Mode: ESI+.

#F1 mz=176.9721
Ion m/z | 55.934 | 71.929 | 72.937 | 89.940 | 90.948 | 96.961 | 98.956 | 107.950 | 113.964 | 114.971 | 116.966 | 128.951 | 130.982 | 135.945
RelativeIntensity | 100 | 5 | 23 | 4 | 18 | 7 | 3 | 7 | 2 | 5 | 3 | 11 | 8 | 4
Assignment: Likely inorganic or metal-containing ion. Confidence 0.80. It comes off at 5.0 min.

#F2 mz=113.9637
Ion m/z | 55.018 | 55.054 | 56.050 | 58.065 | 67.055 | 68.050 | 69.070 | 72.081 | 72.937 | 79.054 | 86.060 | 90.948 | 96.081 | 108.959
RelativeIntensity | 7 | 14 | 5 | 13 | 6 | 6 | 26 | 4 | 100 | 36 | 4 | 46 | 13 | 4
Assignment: Probably not a sample metabolite as such: iron adduct ion, FeC2H4NO+. Confidence 0.97. It comes off at 5.0 min.

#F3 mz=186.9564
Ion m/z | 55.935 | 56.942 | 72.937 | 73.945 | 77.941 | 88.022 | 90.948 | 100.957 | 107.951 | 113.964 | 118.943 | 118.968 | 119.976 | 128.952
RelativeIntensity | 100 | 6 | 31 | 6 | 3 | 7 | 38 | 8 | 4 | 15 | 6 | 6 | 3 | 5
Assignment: Likely inorganic or metal-containing ion. Confidence 0.80. It comes off at 4.9 min.

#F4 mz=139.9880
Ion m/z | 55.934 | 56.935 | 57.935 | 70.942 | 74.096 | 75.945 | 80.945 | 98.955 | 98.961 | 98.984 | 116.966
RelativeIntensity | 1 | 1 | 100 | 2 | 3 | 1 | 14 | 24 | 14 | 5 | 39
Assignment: Likely inorganic or metal-containing ion. Confidence 0.80. It comes off at 5.0 min.

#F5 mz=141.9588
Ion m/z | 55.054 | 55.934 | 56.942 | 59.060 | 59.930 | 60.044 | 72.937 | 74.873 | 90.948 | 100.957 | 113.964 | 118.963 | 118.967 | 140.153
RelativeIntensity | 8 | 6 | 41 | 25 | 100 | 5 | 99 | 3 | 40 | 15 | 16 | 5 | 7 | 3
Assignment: Likely inorganic or metal-containing ion. Confidence 0.80. It comes off at 4.9 min.

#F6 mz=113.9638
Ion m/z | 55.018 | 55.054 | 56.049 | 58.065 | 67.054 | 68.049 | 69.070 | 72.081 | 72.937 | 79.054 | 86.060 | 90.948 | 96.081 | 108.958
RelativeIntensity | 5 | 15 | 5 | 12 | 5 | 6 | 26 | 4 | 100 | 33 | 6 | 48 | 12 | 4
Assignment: Probably not a sample metabolite as such: iron adduct ion, FeC2H4NO+. Confidence 0.97. It comes off at 4.8 min.

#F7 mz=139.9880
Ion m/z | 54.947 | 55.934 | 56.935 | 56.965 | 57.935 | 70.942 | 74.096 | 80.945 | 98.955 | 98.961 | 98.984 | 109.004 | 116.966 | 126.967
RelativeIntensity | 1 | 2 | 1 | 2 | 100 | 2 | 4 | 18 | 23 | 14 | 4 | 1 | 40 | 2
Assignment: Likely inorganic or metal-containing ion. Confidence 0.80. It comes off at 4.9 min.

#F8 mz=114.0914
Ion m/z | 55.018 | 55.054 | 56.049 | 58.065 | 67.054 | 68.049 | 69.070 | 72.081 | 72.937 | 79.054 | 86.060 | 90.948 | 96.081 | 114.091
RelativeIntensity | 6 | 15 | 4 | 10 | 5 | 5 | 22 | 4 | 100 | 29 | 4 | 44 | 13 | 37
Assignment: Ion C6H12NO+, likely [M+H]+ of C6H11NO; structure open. Much of the strong signal is not assigned to this ion. It comes off at 5.0 min.

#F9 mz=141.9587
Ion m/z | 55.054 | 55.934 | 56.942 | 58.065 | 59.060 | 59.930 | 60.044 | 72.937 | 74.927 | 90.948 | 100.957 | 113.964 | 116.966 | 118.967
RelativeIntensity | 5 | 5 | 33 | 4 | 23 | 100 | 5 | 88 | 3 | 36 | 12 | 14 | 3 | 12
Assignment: Likely inorganic or metal-containing ion. Confidence 0.80. It comes off at 5.0 min.

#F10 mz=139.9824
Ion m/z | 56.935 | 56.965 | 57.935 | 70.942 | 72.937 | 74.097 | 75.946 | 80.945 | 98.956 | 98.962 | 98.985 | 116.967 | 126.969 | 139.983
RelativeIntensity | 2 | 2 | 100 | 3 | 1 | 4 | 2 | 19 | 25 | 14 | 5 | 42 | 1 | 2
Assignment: Likely inorganic or metal-containing ion. Confidence 0.80. It comes off at 4.8 min.

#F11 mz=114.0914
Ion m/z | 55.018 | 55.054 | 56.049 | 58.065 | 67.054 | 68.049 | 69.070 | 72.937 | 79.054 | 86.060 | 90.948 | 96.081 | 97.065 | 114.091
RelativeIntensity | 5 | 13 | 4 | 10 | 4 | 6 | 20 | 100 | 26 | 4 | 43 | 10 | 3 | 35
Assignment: Ion C6H12NO+, likely [M+H]+ of C6H11NO; structure open. Much of the strong signal is not assigned to this ion. It comes off at 4.9 min.

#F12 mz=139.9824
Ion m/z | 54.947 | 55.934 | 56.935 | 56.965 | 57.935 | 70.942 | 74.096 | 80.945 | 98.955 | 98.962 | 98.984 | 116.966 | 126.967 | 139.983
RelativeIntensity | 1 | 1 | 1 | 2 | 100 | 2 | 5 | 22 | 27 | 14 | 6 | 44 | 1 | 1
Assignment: Likely inorganic or metal-containing ion. Confidence 0.80. It comes off at 4.9 min.

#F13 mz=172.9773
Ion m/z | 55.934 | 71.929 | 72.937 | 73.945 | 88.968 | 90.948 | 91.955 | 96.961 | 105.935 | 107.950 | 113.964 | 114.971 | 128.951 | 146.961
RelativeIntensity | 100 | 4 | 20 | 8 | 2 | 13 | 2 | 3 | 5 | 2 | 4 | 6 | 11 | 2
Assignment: Likely inorganic or metal-containing ion. Confidence 0.80. It comes off at 4.9 min.

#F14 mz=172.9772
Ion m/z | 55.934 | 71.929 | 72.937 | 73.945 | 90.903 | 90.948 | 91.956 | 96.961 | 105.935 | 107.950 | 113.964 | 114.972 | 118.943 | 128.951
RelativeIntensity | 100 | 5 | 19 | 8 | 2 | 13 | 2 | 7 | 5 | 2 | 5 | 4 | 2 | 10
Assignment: Likely inorganic or metal-containing ion. Confidence 0.80. It comes off at 4.8 min.

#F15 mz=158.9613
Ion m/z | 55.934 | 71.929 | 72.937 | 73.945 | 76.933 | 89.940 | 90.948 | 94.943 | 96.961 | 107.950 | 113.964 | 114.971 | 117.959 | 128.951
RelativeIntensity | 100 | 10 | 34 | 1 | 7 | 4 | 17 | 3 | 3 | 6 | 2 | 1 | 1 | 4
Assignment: Likely inorganic or metal-containing ion. Confidence 0.80. It comes off at 4.9 min.

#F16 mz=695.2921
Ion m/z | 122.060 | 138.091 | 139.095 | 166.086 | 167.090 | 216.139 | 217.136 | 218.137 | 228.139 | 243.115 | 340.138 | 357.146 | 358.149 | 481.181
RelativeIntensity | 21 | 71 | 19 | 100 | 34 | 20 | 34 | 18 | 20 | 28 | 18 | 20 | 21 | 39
annotation | C7H8NO+ | C8H12NO+ | - | C9H12NO2+ | - | C14H18NO+ | - | - | C15H18NO+ | - | C16H22NO7+ | C22H19N3O2+• | C16H24NO8+ | C22H29N2O10+
Assignment: Ion C35H43N4O11+, likely [M+H]+ of C35H42N4O11; structure open. This scan alone may not settle the call. Confidence 0.83. It comes off at 5.0 min.

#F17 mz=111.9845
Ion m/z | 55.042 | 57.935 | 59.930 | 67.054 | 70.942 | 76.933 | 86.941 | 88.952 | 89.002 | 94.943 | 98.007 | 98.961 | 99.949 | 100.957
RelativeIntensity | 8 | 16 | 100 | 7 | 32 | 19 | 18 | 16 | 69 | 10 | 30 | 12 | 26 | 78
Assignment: Likely inorganic or metal-containing ion. Confidence 0.80. It comes off at 5.0 min.

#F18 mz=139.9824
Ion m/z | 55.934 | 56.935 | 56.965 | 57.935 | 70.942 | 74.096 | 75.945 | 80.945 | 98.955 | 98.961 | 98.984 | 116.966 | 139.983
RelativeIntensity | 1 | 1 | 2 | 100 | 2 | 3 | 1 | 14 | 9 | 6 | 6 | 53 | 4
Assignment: Likely inorganic or metal-containing ion. Confidence 0.80. It comes off at 5.0 min.

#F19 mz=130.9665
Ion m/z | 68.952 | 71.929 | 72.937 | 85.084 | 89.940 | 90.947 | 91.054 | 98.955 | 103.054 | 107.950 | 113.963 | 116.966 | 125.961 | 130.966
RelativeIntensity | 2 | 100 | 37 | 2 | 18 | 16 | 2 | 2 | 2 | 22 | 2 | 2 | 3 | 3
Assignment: Likely inorganic or metal-containing ion. Confidence 0.80. It comes off at 4.9 min.

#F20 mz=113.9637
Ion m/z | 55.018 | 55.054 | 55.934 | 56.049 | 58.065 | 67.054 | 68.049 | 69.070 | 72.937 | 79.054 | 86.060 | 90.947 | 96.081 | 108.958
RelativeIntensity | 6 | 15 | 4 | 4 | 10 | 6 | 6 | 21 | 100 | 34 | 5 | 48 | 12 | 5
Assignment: Probably not a sample metabolite as such: iron adduct ion, FeC2H4NO+. Confidence 0.97. It comes off at 4.9 min.

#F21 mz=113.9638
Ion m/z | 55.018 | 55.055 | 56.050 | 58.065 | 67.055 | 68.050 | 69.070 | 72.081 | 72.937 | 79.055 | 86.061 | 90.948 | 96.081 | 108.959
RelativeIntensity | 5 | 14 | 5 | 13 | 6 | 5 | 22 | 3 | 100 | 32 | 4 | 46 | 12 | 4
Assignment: Probably not a sample metabolite as such: iron adduct ion, FeC2H4NO+. Confidence 0.97. It comes off at 5.0 min.

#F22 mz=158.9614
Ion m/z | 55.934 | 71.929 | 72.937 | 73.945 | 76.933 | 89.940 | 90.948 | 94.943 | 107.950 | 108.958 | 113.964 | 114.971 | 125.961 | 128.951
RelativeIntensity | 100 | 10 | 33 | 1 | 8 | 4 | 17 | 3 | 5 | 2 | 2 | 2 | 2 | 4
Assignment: Likely inorganic or metal-containing ion. Confidence 0.80. It comes off at 5.0 min.

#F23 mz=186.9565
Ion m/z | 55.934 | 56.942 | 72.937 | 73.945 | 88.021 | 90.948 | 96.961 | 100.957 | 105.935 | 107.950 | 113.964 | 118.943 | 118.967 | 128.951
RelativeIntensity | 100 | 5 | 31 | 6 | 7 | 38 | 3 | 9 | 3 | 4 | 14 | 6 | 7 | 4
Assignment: Likely inorganic or metal-containing ion. Confidence 0.80. It comes off at 4.8 min.

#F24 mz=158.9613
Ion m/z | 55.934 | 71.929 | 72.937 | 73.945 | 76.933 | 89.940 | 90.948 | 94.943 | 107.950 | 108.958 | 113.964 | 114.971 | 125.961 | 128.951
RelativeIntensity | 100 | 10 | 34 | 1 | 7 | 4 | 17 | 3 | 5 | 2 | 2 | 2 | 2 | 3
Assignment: Likely inorganic or metal-containing ion. Confidence 0.80. It comes off at 4.8 min.

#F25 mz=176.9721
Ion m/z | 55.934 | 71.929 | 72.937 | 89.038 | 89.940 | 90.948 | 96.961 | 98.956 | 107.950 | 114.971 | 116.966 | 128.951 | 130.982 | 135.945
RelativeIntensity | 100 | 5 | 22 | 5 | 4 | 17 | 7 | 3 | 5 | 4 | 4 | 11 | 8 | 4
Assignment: Likely inorganic or metal-containing ion. Confidence 0.80. It comes off at 4.9 min.

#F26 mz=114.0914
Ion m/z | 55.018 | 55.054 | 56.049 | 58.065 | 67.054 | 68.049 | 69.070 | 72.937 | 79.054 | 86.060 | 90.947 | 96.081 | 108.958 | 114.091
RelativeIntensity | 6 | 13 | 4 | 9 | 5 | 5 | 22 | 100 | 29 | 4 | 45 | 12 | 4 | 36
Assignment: Ion C6H12NO+, likely [M+H]+ of C6H11NO; structure open. Much of the strong signal is not assigned to this ion. It comes off at 4.8 min.

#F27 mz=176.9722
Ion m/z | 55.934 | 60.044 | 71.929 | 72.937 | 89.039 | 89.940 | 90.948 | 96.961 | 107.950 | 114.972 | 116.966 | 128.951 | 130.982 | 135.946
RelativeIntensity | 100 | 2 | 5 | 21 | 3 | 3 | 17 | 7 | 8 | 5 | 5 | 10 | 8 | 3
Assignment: Likely inorganic or metal-containing ion. Confidence 0.80. It comes off at 4.8 min.

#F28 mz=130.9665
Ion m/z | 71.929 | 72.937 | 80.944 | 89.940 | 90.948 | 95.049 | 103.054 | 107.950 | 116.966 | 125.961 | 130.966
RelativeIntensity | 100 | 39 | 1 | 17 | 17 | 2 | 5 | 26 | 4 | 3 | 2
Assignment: Likely inorganic or metal-containing ion. Confidence 0.80. It comes off at 4.8 min.

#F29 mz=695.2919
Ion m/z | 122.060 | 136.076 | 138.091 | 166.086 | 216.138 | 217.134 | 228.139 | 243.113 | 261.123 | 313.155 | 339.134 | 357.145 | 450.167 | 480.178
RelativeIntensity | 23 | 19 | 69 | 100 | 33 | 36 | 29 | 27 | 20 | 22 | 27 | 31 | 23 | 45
annotation | C7H8NO+ | C8H10NO+ | C8H12NO+ | C9H12NO2+ | C14H18NO+ | C13H17N2O+ | C15H18NO+ | C14H15N2O2+ | C14H17N2O3+ | C18H21N2O3+ | C19H19N2O4+ | C19H21N2O5+ | - | -
Assignment: Ion C35H43N4O11+, likely [M+H]+ of C35H42N4O11; structure open. Likely class: Tetrapyrroles and derivatives. Confidence 0.89. It comes off at 5.0 min.
Chance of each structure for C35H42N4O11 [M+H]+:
COC(=O)C1C(=O)c2c([nH]c(Cc3[nH]c(C=O)c(C)c3CCO)c2C)C1c1[nH]c(CC2NC(=O)C(C(O)CO)=C2CO)c(C)c1CCC(=O)O (in silico) (11%)
something else (89%)

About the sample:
Sample origin: Piper
Mass spectrometer: Orbitrap ID-X
Preparation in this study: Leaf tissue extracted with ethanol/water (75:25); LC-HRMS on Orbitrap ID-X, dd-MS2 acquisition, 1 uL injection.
Sample metadata: extract: ethanol/water 75:25; material: leaf; method: LC-HRMS Orbitrap ID-X, dd-MS2, 1 uL injection
Project: Piper Plants LC-HRMS Screening
Repository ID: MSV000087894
